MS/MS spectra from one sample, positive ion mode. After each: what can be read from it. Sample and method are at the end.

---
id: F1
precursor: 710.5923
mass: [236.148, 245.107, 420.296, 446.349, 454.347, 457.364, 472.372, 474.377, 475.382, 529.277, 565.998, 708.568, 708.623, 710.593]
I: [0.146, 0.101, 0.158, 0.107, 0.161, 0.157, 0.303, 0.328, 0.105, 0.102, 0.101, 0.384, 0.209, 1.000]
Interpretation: Ion formula probably C42H80NO7+. Elutes at 7.8 min.

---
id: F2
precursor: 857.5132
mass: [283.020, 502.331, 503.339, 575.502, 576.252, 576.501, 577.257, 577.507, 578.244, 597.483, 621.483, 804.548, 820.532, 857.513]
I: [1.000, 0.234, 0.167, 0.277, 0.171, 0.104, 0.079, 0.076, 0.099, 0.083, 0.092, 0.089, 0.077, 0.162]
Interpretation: C43H79NaO13P+; most likely C43H79O13P as [M+Na]+. No structure assigned. (p = 0.88). Elutes at 7.8 min.

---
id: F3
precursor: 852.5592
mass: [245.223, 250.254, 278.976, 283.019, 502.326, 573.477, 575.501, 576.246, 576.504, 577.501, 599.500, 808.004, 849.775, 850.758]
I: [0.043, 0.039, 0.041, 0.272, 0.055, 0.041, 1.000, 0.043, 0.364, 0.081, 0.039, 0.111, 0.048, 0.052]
annotation: [null, null, null, null, null, null, "C37H67O4+", null, null, "C33H69O7+", null, null, null, null]
Interpretation: Ion formula probably C43H83NO13P+. Likely class: Glycerophospholipids. (p = 0.74). Elutes at 8.0 min.

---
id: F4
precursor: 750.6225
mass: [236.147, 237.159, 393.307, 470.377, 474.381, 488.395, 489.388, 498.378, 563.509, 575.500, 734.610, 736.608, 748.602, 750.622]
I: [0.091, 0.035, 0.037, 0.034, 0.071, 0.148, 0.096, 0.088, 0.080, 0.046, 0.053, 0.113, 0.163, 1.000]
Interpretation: Ion formula probably C45H84NO7+. Elutes at 8.6 min.

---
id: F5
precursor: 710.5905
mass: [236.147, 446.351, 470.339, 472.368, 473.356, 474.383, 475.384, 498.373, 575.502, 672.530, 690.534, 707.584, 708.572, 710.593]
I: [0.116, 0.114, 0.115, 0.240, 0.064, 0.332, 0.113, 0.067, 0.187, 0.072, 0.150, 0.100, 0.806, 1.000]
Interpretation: Ion formula probably C42H80NO7+. Elutes at 8.3 min.

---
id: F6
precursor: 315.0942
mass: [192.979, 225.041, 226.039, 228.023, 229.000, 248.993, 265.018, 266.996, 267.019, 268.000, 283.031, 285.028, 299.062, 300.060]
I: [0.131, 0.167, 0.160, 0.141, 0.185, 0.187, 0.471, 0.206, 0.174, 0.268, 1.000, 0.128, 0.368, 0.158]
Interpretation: Reads as siloxane background ion. (p = 0.95). Elutes at 8.0 min.

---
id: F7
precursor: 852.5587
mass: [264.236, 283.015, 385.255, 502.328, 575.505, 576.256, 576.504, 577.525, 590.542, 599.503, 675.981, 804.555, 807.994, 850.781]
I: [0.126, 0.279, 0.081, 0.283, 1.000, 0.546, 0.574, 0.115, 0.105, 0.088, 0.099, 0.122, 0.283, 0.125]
annotation: [null, "C15H8O4P+", null, "C26H49NO6P+", "C37H67O4+", null, null, null, null, null, null, null, null, null]
Interpretation: Ion formula probably C43H83NO13P+. (p = 0.74). Elutes at 7.5 min.

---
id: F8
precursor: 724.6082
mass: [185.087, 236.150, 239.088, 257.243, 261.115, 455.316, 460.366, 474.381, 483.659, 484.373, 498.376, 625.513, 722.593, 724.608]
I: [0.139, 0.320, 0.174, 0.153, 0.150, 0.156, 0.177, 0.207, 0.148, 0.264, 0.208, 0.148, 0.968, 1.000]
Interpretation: Ion formula probably C43H82NO7+. Elutes at 8.8 min.

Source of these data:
Acquired on: maXis
Method: C18 reversed phase, ESI, maXis Q-TOF
Run type: blank
Study: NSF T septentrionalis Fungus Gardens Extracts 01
